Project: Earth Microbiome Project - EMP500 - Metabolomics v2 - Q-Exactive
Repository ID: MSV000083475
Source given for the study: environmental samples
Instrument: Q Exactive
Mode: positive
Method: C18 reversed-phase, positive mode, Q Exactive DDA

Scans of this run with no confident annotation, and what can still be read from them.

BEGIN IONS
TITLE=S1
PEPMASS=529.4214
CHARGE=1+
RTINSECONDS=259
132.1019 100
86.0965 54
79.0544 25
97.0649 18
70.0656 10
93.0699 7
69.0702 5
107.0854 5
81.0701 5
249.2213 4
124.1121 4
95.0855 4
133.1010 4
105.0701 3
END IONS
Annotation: Ranked ion formulas (unconfirmed): C29H57N2O6+ (score 0.80, explains 94%). Under C29H57N2O6+: main product ions: 249.2213 C17H29O+, 132.1019 C6H14NO2+, 124.1121 C8H14N+, 107.0854 C8H11+, 97.0649 C6H9O+, 95.0855 C7H11+, 93.0699 C7H9+, 86.0965 C5H12N+, 81.0701 C6H9+, 79.0544 C6H7+, 70.0656 C4H8N+, 69.0702 C5H9+. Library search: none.

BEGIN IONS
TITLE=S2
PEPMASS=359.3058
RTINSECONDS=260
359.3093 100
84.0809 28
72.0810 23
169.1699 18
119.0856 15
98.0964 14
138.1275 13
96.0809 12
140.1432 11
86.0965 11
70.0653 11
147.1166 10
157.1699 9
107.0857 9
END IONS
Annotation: Ranked ion formulas (unconfirmed): C23H39N2O+ (score 0.76, explains 97%). If right, neutral C23H38N2O, [M+H]+. Under C23H39N2O+: peaks explained: 169.1699 C10H21N2+, 157.1699 C9H21N2+, 147.1166 C11H15+, 140.1432 C9H18N+, 138.1275 C9H16N+, 119.0856 C9H11+, 107.0857 C8H11+, 98.0964 C6H12N+, 96.0809 C6H10N+, 86.0965 C5H12N+, 84.0809 C5H10N+, 72.0810 C4H10N+, 70.0653 C4H8N+. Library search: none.

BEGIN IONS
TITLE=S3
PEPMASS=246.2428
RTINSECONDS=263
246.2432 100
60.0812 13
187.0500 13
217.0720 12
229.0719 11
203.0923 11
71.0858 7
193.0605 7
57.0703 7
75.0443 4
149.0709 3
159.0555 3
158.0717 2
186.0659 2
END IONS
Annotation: Ion formula probably C14H32NO2+.

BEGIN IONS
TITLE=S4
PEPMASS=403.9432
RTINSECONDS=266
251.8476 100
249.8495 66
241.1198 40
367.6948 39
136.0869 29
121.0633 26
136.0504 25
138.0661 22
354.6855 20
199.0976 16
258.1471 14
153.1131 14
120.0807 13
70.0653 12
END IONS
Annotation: By mass alone: 153.1131 C7H13N4+, 138.0661 C6H8N3O+, 136.0869 C7H10N3+, 120.0807 C8H10N+, 70.0653 C4H8N+. Formula: undetermined. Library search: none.

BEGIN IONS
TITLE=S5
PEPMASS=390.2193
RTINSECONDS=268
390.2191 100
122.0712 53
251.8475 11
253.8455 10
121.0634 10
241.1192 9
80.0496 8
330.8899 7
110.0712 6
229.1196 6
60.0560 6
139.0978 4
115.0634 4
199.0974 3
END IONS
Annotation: By mass alone: 139.0978 C6H11N4+, 122.0712 C6H8N3+, 110.0712 C5H8N3+, 80.0496 C5H6N+. Formula: undetermined. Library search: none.

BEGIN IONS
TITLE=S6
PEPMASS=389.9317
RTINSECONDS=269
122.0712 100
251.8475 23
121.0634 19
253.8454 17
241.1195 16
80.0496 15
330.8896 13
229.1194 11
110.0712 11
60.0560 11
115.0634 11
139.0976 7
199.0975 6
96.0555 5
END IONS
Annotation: By mass alone: 139.0976 C6H11N4+, 122.0712 C6H8N3+, 110.0712 C5H8N3+, 96.0555 C4H6N3+, 80.0496 C5H6N+. Formula: undetermined. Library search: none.

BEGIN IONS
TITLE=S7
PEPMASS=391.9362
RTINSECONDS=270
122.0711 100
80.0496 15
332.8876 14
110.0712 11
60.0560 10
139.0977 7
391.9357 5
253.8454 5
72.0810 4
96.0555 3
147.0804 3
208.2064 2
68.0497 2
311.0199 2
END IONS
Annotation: By mass alone: 139.0977 C6H11N4+, 122.0711 C6H8N3+, 110.0712 C5H8N3+, 80.0496 C5H6N+. Formula: undetermined. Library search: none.

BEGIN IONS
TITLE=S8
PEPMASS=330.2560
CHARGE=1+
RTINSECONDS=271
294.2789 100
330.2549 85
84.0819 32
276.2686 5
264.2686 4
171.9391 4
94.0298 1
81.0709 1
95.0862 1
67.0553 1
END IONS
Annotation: Ion formula probably C19H37ClNO+. Confidence 0.51.
Chance of each structure for C19H36ClNO [M+H]+: 20% N-(4-chloropentadecyl)-2-methylprop-2-enamide, C=C(C)C(=O)NCCCC(Cl)CCCCCCCCCCC; 80% not listed
Annotated peaks: 264.2686 C18H34N+ (loss of CH3ClO); 276.2686 C19H34N+ (loss of H3ClO); 294.2789 C19H36NO+ (loss of HCl); 330.2549 precursor

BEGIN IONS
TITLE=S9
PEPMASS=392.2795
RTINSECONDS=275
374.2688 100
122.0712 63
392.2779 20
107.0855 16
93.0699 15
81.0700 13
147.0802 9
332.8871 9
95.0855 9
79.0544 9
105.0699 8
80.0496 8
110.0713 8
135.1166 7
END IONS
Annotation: Ion formula probably C23H38NO4+. This ion alone may not settle the call. Confidence 0.63.
Annotated peaks: 79.0544 C6H7+; 80.0496 C5H6N+; 81.0700 C6H9+; 93.0699 C7H9+; 95.0855 C7H11+; 105.0699 C8H9+; 107.0855 C8H11+; 135.1166 C10H15+; 147.0802 C10H11O+; 374.2688 C23H36NO3+ (loss of H2O); 392.2779 precursor

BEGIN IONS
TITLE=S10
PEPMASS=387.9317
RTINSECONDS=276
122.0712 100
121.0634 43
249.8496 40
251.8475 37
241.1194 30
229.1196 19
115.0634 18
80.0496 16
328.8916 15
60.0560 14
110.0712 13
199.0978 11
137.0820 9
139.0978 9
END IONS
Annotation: By mass alone: 139.0978 C6H11N4+, 137.0820 C6H9N4+, 122.0712 C6H8N3+, 110.0712 C5H8N3+, 80.0496 C5H6N+. Formula: undetermined. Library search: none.

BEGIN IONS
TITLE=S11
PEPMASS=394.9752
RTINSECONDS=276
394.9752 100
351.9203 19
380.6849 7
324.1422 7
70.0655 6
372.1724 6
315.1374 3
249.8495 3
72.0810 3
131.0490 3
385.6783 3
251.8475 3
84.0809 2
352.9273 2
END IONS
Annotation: Precursor loses C3H6 to 352.9273. By mass alone: 84.0809 C5H10N+, 72.0810 C4H10N+, 70.0655 C4H8N+. Possible markers: 70.0655 (proline immonium). Formula: undetermined. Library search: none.

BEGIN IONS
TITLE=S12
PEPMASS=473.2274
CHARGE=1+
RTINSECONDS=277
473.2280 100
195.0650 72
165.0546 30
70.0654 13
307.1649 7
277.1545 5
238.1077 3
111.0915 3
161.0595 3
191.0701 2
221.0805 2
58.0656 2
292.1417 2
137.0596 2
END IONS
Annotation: C25H33N2O7+; most likely C25H32N2O7 as [M+H]+. No structure assigned. Confidence 0.70.
Annotated peaks: 70.0654 C4H8N+; 165.0546 C9H9O3+; 195.0650 C10H11O4+; 277.1545 C15H21N2O3+; 307.1649 C16H23N2O4+; 473.2280 precursor

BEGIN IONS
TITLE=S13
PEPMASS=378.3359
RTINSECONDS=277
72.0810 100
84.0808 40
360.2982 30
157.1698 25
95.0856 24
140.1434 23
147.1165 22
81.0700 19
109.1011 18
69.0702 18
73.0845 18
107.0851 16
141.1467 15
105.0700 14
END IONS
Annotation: Ion formula probably C24H44NO2+. Confidence 0.83.
Annotated peaks: 69.0702 C5H9+; 72.0810 C4H10N+; 81.0700 C6H9+; 84.0808 C5H10N+; 95.0856 C7H11+; 105.0700 C8H9+; 107.0851 C8H11+; 109.1011 C8H13+; 140.1434 C9H18N+; 147.1165 C11H15+

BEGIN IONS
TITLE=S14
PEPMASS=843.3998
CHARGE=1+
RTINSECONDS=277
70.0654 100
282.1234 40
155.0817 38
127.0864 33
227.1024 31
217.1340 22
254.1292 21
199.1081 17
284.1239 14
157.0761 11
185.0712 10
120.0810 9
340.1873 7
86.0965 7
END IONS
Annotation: By mass alone: 157.0761 C10H9N2+, 155.0817 C7H11N2O2+, 127.0864 C6H11N2O+, 120.0810 C8H10N+, 86.0965 C5H12N+, 70.0654 C4H8N+. Possible markers: 70.0654 (proline immonium). Formula: undetermined. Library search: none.

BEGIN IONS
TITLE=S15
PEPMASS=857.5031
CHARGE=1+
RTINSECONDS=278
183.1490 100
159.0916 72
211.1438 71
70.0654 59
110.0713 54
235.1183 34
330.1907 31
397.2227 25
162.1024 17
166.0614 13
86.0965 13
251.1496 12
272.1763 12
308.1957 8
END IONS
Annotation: By mass alone: 162.1024 C9H12N3+, 159.0916 C10H11N2+, 110.0713 C5H8N3+, 86.0965 C5H12N+, 70.0654 C4H8N+. Possible markers: 159.0916 (tryptophan immonium), 110.0713 (histidine immonium), 70.0654 (proline immonium). Formula: undetermined. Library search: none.
